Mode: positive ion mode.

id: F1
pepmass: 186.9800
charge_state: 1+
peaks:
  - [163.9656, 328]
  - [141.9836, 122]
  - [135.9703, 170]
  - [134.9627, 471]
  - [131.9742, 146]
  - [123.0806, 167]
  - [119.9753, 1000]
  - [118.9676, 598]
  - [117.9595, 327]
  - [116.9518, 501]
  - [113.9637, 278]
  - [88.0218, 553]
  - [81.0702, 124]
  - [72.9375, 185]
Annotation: Reads as inorganic or metal-containing ion. Observed at 517 s.

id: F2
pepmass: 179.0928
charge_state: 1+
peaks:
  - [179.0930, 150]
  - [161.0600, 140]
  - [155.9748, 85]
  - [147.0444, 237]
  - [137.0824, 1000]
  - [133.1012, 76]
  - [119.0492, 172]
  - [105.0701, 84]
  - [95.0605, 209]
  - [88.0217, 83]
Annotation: C8H11N4O+; most likely C8H10N4O as [M+H]+. No structure assigned. A better scan would help confirm this. Observed at 517 s.
Peak formulas, by exact mass: 95.0605: C5H7N2+ loss of C3H4N2O; 137.0824: C6H9N4+ loss of C2H2O; 179.0930: C8H11N4O+ precursor

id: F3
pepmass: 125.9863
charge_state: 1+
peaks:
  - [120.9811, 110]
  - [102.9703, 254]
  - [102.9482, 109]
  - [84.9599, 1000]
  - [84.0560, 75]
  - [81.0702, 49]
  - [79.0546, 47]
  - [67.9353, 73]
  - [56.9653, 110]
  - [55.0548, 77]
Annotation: Reads as inorganic or metal-containing ion. Observed at 518 s.

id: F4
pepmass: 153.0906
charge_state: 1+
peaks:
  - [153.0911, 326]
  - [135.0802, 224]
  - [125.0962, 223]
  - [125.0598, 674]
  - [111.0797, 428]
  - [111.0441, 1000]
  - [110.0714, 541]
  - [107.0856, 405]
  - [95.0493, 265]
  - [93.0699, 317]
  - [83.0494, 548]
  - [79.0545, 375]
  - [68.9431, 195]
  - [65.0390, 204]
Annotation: Tentative composition C9H13O2+. Observed at 518 s.
Peak formulas, by exact mass: 65.0390: C5H5+ loss of C4H8O2; 79.0545: C6H7+ loss of C3H6O2; 83.0494: C5H7O+ loss of C4H6O; 93.0699: C7H9+ loss of C2H4O2; 95.0493: C6H7O+ loss of C3H6O; 107.0856: C8H11+ loss of CH2O2; 111.0441: C6H7O2+ loss of C3H6; 111.0797: C7H11O+ loss of C2H2O; 125.0598: C7H9O2+ loss of C2H4; 135.0802: C9H11O+ loss of H2O; 153.0911: C9H13O2+ precursor

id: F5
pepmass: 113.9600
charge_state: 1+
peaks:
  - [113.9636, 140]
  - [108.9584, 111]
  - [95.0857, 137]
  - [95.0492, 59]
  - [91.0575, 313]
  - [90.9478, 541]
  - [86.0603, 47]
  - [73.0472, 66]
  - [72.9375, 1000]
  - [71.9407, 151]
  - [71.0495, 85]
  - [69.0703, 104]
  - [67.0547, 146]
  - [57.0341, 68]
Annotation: Reads as inorganic or metal-containing ion. A better scan would help confirm this. Observed at 516 s.

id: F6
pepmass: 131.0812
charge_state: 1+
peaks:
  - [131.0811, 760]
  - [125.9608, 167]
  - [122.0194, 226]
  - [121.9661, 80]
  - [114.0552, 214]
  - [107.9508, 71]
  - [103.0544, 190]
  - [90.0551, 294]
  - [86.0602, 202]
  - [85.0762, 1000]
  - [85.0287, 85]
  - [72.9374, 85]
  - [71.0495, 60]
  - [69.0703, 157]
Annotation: C5H11N2O2+; most likely C5H10N2O2 as [M+H]+. No structure assigned. Likely class: Carboxylic acids and derivatives. Observed at 518 s.
Peak formulas, by exact mass: 71.0495: C4H7O+ loss of CH4N2O; 85.0287: C4H5O2+ loss of CH6N2; 85.0762: C4H9N2+ loss of CH2O2; 86.0602: C4H8NO+ loss of CH3NO; 90.0551: C3H8NO2+ loss of C2H3N; 114.0552: C5H8NO2+ loss of NH3; 131.0811: C5H11N2O2+ precursor
Candidates for C5H10N2O2 [M+H]+, with the chance of each: 2-(1-aminoethylideneamino)propanoic acid, CC(N)=NC(C)C(=O)O: 0.31; 2-[ethanimidoyl(methyl)amino]acetic acid, CC(=N)N(C)CC(=O)O: 0.03; something else: 0.66

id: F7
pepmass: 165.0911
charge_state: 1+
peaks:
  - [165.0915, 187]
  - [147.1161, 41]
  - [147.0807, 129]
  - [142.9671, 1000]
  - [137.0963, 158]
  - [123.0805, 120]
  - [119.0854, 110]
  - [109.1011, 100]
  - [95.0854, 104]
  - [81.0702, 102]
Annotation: Ion formula C10H13O2+; adduct and structure open. Observed at 520 s.

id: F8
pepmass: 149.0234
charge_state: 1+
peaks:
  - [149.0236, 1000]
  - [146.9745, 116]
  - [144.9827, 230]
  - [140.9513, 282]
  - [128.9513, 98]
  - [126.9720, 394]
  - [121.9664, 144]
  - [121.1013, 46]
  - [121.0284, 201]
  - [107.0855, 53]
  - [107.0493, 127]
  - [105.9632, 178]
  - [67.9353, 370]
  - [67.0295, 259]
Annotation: Ion formula C8H5O3+; adduct and structure open. A better scan would help confirm this. Some main peaks are unassigned, so the spectrum may be mixed. Observed at 522 s.

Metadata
Species: Homo sapiens
MS platform: Q Exactive
Run details: material: arm skin; extract: ethanol-water (9:1); clinical group: healthy; method: C18 positive ESI, Q Exactive
Dataset: Amerindians UrbanizationGradient
Accession: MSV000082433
